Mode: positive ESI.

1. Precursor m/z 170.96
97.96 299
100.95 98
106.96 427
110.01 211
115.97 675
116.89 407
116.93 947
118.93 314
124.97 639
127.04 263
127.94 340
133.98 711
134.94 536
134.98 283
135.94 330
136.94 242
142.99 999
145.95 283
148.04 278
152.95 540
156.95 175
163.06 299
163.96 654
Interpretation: Likely inorganic or metal-containing ion. This scan alone may not settle the call. Estimated probability 0.78. Observed at 109 s.

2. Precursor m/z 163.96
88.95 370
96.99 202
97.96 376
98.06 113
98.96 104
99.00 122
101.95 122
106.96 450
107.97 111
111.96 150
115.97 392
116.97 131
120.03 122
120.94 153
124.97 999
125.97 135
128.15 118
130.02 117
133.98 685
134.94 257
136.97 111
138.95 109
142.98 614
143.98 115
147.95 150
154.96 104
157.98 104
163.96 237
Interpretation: Likely inorganic or metal-containing ion. Estimated probability 0.80. Observed at 100 s.

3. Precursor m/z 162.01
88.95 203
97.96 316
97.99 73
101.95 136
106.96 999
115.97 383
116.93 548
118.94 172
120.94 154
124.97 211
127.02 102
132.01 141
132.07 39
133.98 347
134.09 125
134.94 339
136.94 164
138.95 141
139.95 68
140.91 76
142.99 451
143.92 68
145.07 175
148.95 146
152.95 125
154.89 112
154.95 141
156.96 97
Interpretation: Likely inorganic or metal-containing ion. Estimated probability 0.80. Observed at 103 s.

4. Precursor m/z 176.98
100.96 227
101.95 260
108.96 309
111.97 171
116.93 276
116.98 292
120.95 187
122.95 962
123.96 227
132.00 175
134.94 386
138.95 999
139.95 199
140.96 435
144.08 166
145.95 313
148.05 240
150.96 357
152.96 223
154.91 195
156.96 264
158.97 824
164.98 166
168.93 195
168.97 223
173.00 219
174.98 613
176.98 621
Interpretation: Likely inorganic or metal-containing ion. Estimated probability 0.80. Observed at 110 s.

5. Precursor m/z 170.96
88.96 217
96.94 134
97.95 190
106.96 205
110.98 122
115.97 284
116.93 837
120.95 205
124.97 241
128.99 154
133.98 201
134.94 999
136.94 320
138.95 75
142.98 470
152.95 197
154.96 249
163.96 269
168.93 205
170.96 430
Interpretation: Likely inorganic or metal-containing ion. Estimated probability 0.80. Observed at 114 s.

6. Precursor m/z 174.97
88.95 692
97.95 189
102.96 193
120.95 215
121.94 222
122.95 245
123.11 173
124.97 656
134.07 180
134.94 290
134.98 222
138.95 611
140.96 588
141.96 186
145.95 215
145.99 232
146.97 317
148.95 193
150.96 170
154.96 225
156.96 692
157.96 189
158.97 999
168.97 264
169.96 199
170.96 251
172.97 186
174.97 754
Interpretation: Likely inorganic or metal-containing ion. Estimated probability 0.65. Observed at 114 s.

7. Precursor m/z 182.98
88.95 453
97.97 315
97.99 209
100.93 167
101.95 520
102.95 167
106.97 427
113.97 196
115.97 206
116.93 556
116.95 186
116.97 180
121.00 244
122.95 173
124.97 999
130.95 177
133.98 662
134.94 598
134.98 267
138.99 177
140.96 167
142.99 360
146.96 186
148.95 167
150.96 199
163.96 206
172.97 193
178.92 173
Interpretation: Likely inorganic or metal-containing ion. Estimated probability 0.65. Observed at 108 s.

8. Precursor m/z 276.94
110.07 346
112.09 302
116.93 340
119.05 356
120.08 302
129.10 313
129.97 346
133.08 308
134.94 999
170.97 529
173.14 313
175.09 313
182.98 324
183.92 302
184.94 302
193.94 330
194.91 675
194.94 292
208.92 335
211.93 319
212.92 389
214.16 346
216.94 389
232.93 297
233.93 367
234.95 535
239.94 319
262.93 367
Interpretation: Likely inorganic or metal-containing ion. Estimated probability 0.65. Observed at 103 s.

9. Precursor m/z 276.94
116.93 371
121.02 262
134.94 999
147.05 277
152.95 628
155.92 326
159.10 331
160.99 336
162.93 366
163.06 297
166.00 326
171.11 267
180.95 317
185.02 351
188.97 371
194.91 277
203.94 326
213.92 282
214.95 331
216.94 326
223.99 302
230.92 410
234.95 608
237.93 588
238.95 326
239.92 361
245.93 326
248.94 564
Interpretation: Likely inorganic or metal-containing ion. Estimated probability 0.65. Observed at 105 s.

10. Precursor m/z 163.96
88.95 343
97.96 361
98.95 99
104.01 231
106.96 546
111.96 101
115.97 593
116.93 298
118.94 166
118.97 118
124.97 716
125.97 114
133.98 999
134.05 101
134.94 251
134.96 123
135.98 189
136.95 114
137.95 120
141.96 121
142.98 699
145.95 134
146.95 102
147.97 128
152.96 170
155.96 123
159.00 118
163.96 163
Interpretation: Likely inorganic or metal-containing ion. Estimated probability 0.80. Observed at 107 s.

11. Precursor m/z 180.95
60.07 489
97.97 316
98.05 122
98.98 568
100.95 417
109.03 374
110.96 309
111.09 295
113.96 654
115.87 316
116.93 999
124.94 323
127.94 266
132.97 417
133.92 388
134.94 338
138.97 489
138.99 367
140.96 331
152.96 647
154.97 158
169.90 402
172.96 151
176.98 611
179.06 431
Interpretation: Likely inorganic or metal-containing ion. Estimated probability 0.65. Observed at 103 s.

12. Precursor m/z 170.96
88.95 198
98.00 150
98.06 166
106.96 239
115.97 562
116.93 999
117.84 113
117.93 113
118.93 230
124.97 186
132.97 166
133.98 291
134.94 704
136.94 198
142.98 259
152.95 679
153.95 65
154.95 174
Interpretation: Likely inorganic or metal-containing ion. Estimated probability 0.80. Observed at 106 s.

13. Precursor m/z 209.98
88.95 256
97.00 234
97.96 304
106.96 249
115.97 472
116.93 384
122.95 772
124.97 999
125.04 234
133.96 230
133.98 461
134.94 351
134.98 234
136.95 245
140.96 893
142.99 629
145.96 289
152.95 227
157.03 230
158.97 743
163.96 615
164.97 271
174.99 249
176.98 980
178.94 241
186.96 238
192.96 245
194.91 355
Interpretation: Likely inorganic or metal-containing ion. Estimated probability 0.65. Observed at 102 s.

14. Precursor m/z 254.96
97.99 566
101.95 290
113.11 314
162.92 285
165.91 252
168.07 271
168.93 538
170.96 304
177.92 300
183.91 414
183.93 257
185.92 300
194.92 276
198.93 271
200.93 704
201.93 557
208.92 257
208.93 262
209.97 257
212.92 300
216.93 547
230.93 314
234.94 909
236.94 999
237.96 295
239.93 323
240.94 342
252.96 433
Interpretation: Likely inorganic or metal-containing ion. Estimated probability 0.65. Observed at 105 s.

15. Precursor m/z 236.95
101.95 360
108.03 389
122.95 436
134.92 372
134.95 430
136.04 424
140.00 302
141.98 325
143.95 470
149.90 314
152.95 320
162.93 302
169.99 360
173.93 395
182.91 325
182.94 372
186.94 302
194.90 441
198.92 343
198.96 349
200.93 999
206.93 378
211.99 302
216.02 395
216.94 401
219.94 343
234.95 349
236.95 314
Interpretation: Likely inorganic or metal-containing ion. Estimated probability 0.65. Observed at 109 s.

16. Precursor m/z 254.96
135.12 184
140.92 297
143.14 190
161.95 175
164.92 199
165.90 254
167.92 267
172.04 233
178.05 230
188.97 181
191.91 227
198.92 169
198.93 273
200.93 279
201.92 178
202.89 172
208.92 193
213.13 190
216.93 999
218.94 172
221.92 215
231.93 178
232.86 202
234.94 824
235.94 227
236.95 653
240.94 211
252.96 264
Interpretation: Likely inorganic or metal-containing ion. Estimated probability 0.65. Observed at 111 s.

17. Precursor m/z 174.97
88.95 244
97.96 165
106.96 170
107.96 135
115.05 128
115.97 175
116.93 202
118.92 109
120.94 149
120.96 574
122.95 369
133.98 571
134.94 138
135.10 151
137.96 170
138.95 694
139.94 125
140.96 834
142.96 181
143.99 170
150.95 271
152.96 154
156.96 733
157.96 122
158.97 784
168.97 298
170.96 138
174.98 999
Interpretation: Likely inorganic or metal-containing ion. Estimated probability 0.80. Observed at 106 s.

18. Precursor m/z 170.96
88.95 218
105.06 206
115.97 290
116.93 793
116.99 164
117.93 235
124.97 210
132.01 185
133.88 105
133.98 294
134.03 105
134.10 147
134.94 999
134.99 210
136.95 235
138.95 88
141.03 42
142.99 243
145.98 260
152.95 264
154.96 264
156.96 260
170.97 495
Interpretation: Likely inorganic or metal-containing ion. Estimated probability 0.65. Observed at 112 s.

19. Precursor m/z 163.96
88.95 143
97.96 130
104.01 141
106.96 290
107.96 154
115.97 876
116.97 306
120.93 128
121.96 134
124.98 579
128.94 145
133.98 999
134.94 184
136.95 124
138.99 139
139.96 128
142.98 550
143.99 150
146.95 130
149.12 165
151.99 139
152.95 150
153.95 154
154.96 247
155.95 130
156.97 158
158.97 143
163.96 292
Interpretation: Likely inorganic or metal-containing ion. Estimated probability 0.65. Observed at 110 s.

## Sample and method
Sample origin: Homo sapiens
MS platform: maXis
Study design: Longitudinal sputum samples from a single cystic fibrosis patient over about four years, covering four pulmonary exacerbation events. The study asks whether lipids and other metabolites track exacerbation, treatment and stable states in this individual.
Method: maXis qTOF, positive mode
Clinical group: cystic fibrosis
Material: sputum
Extract: ethyl acetate then methanol
Dataset: 4y longitudinal
MassIVE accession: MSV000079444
